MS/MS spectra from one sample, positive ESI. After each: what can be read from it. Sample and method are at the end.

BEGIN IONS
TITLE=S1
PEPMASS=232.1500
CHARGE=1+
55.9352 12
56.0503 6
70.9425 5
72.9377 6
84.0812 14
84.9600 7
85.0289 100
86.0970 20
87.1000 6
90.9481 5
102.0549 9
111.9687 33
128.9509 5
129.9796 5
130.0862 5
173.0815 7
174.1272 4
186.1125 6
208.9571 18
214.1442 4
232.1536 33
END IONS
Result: By mass alone: 86.0970 C5H12N+, 84.0812 C5H10N+, 56.0503 C3H6N+. Formula: undetermined. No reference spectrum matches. Observed at 1.0 min.

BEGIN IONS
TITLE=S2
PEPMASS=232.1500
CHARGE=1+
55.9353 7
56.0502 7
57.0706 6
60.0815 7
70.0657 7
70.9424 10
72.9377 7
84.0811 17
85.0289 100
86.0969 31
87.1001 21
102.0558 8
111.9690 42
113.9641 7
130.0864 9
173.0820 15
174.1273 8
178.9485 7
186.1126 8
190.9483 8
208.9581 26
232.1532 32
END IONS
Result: By mass alone: 86.0969 C5H12N+, 84.0811 C5H10N+, 70.0657 C4H8N+, 60.0815 C3H10N+, 57.0706 C4H9+, 56.0502 C3H6N+. Formula: undetermined. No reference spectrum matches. Observed at 1.0 min.

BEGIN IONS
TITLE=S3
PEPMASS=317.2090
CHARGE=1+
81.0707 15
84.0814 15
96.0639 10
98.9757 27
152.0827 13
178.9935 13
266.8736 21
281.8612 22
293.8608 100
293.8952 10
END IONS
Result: By mass alone: 84.0814 C5H10N+, 81.0707 C6H9+. Formula: undetermined. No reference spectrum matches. Observed at 1.0 min.

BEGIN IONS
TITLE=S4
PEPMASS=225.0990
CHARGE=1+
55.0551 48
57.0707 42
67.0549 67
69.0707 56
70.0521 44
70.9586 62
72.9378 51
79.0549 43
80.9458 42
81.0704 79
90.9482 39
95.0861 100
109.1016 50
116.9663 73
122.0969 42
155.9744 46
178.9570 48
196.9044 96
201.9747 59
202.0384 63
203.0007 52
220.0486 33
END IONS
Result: By mass alone: 122.0969 C8H12N+, 109.1016 C8H13+, 95.0861 C7H11+, 81.0704 C6H9+, 79.0549 C6H7+, 69.0707 C5H9+, 67.0549 C5H7+, 57.0707 C4H9+, 55.0551 C4H7+. Formula: undetermined. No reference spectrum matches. Observed at 1.1 min.

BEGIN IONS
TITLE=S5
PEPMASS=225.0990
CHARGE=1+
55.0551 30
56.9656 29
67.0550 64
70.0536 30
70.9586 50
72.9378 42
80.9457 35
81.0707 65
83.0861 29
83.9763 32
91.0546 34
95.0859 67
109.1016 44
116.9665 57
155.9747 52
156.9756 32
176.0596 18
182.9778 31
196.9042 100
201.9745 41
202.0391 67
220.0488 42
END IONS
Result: By mass alone: 109.1016 C8H13+, 95.0859 C7H11+, 91.0546 C7H7+, 83.0861 C6H11+, 81.0707 C6H9+, 67.0550 C5H7+, 55.0551 C4H7+. Formula: undetermined. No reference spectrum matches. Observed at 1.1 min.

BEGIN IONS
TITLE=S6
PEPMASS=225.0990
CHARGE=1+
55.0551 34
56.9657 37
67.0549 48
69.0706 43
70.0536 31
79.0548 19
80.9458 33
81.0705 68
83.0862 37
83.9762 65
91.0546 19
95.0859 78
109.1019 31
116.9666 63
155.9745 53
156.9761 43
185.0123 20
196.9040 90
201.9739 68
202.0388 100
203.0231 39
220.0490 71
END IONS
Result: By mass alone: 109.1019 C8H13+, 95.0859 C7H11+, 91.0546 C7H7+, 83.0862 C6H11+, 81.0705 C6H9+, 79.0548 C6H7+, 69.0706 C5H9+, 67.0549 C5H7+, 55.0551 C4H7+. Formula: undetermined. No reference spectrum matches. Observed at 1.1 min.

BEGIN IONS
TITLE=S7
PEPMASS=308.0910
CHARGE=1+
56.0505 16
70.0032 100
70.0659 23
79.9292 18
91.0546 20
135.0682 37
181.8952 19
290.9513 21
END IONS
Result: By mass alone: 91.0546 C7H7+, 70.0659 C4H8N+, 56.0505 C3H6N+. Candidate ion formulas, none certain: C10H18N3O6S+ (69% of fragment height). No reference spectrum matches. Observed at 1.2 min.

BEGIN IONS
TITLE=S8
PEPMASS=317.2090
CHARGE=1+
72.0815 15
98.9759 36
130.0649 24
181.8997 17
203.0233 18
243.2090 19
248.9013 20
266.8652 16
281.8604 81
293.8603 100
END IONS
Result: Losses from the precursor: C2H2O3 to 243.2090. By mass alone: 72.0815 C4H10N+. Formula: undetermined. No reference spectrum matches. Observed at 1.2 min.

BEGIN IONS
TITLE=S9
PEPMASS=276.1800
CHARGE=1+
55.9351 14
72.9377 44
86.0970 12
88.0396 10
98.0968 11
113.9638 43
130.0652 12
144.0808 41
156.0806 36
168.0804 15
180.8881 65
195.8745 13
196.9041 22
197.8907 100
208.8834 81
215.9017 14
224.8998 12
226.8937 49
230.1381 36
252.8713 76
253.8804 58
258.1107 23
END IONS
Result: Likely inorganic or metal-containing ion. Observed at 1.2 min.

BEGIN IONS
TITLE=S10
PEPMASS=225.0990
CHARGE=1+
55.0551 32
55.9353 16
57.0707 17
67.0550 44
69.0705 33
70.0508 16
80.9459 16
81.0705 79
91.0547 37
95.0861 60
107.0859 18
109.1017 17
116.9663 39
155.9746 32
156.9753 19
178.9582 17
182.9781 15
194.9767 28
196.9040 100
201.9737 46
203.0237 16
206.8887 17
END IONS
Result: By mass alone: 109.1017 C8H13+, 107.0859 C8H11+, 95.0861 C7H11+, 91.0547 C7H7+, 81.0705 C6H9+, 69.0705 C5H9+, 67.0550 C5H7+, 57.0707 C4H9+, 55.0551 C4H7+. Formula: undetermined. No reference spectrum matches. Observed at 1.2 min.

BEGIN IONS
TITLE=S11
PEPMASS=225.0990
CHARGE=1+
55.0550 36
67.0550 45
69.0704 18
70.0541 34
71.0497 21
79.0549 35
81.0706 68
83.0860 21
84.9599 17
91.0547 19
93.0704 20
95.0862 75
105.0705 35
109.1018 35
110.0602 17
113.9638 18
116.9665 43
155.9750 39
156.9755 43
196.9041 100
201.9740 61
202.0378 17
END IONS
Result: By mass alone: 109.1018 C8H13+, 105.0705 C8H9+, 95.0862 C7H11+, 93.0704 C7H9+, 91.0547 C7H7+, 83.0860 C6H11+, 81.0706 C6H9+, 79.0549 C6H7+, 69.0704 C5H9+, 67.0550 C5H7+, 55.0550 C4H7+. Formula: undetermined. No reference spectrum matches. Observed at 1.2 min.

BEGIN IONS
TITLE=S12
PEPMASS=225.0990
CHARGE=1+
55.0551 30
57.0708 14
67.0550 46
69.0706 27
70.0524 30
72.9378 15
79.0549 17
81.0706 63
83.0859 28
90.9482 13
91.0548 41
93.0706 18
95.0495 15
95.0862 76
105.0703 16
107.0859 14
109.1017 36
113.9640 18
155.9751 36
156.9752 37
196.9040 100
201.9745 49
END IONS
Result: By mass alone: 109.1017 C8H13+, 107.0859 C8H11+, 105.0703 C8H9+, 95.0862 C7H11+, 93.0706 C7H9+, 91.0548 C7H7+, 83.0859 C6H11+, 81.0706 C6H9+, 79.0549 C6H7+, 69.0706 C5H9+, 67.0550 C5H7+, 57.0708 C4H9+, 55.0551 C4H7+. Formula: undetermined. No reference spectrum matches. Observed at 1.3 min.

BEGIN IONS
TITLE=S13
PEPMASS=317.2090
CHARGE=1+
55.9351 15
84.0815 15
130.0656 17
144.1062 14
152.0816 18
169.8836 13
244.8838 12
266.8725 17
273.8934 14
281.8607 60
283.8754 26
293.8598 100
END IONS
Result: By mass alone: 84.0815 C5H10N+. Formula: undetermined. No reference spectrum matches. Observed at 1.3 min.

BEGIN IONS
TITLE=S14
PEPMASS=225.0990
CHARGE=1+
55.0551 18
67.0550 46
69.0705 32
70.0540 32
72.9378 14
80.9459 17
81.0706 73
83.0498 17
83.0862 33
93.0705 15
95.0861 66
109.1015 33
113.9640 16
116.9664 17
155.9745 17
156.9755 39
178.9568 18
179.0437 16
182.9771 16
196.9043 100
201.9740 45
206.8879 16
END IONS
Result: By mass alone: 109.1015 C8H13+, 95.0861 C7H11+, 93.0705 C7H9+, 83.0862 C6H11+, 81.0706 C6H9+, 69.0705 C5H9+, 67.0550 C5H7+, 55.0551 C4H7+. Formula: undetermined. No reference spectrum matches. Observed at 1.3 min.

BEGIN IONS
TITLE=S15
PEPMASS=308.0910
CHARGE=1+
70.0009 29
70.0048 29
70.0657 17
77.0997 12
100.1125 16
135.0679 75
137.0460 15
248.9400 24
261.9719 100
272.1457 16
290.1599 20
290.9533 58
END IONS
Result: By mass alone: 100.1125 C6H14N+, 70.0657 C4H8N+. Formula: undetermined. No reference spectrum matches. Observed at 1.3 min.

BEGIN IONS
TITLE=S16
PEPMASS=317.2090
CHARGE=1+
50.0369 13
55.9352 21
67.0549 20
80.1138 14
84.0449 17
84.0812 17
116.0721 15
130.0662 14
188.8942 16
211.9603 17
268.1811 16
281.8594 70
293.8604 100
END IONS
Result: By mass alone: 116.0721 C5H10NO2+, 84.0812 C5H10N+, 84.0449 C4H6NO+, 67.0549 C5H7+. Formula: undetermined. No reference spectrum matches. Observed at 1.3 min.

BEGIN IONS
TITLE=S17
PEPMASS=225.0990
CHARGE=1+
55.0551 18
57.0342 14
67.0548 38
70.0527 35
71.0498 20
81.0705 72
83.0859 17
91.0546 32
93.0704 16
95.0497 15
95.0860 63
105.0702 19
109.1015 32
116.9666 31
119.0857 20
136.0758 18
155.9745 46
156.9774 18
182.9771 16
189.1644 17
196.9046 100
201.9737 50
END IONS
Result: By mass alone: 119.0857 C9H11+, 109.1015 C8H13+, 105.0702 C8H9+, 95.0860 C7H11+, 93.0704 C7H9+, 91.0546 C7H7+, 83.0859 C6H11+, 81.0705 C6H9+, 67.0548 C5H7+, 57.0342 C3H5O+, 55.0551 C4H7+. Formula: undetermined. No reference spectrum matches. Observed at 1.3 min.

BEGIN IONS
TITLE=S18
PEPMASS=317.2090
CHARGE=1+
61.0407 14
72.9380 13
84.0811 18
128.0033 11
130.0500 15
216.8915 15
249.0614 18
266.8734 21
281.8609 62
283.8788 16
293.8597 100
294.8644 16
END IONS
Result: By mass alone: 130.0500 C5H8NO3+, 84.0811 C5H10N+. Formula: undetermined. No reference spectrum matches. Observed at 1.3 min.

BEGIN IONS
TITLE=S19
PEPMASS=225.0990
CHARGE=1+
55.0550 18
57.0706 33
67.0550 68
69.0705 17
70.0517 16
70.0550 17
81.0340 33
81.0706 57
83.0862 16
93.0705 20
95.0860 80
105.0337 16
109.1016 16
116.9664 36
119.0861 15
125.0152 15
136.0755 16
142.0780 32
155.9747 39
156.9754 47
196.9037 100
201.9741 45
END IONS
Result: By mass alone: 119.0861 C9H11+, 109.1016 C8H13+, 95.0860 C7H11+, 93.0705 C7H9+, 83.0862 C6H11+, 81.0706 C6H9+, 69.0705 C5H9+, 67.0550 C5H7+, 57.0706 C4H9+, 55.0550 C4H7+. Formula: undetermined. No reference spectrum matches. Observed at 1.3 min.

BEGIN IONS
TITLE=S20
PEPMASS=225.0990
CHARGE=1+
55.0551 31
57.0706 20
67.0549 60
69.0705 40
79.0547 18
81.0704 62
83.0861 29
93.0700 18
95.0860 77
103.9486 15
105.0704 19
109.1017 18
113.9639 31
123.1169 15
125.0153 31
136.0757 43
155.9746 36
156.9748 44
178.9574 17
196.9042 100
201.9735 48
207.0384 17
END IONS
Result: By mass alone: 109.1017 C8H13+, 105.0704 C8H9+, 95.0860 C7H11+, 93.0700 C7H9+, 83.0861 C6H11+, 81.0704 C6H9+, 79.0547 C6H7+, 69.0705 C5H9+, 67.0549 C5H7+, 57.0706 C4H9+, 55.0551 C4H7+. Formula: undetermined. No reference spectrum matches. Observed at 1.4 min.

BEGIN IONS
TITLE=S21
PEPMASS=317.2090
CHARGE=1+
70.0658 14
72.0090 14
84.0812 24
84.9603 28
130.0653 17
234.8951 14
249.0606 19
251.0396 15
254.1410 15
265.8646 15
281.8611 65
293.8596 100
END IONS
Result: By mass alone: 84.0812 C5H10N+, 72.0090 C2H2NO2+, 70.0658 C4H8N+. Formula: undetermined. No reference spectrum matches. Observed at 1.4 min.

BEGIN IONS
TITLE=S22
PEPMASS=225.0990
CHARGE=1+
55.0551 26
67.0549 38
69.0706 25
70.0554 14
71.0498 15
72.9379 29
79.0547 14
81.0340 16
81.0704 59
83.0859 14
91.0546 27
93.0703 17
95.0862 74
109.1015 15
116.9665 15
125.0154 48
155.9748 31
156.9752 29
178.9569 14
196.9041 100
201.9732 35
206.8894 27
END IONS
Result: By mass alone: 109.1015 C8H13+, 95.0862 C7H11+, 93.0703 C7H9+, 91.0546 C7H7+, 83.0859 C6H11+, 81.0704 C6H9+, 79.0547 C6H7+, 69.0706 C5H9+, 67.0549 C5H7+, 55.0551 C4H7+. Formula: undetermined. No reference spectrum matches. Observed at 1.4 min.

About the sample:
Organism: Papio
Mass spectrometer: Q Exactive
Preparation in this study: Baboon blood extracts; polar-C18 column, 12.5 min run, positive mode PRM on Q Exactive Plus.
Material: blood
Method: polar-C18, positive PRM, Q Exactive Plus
Dataset: Massive UTEP BB Pos PRM 04192019
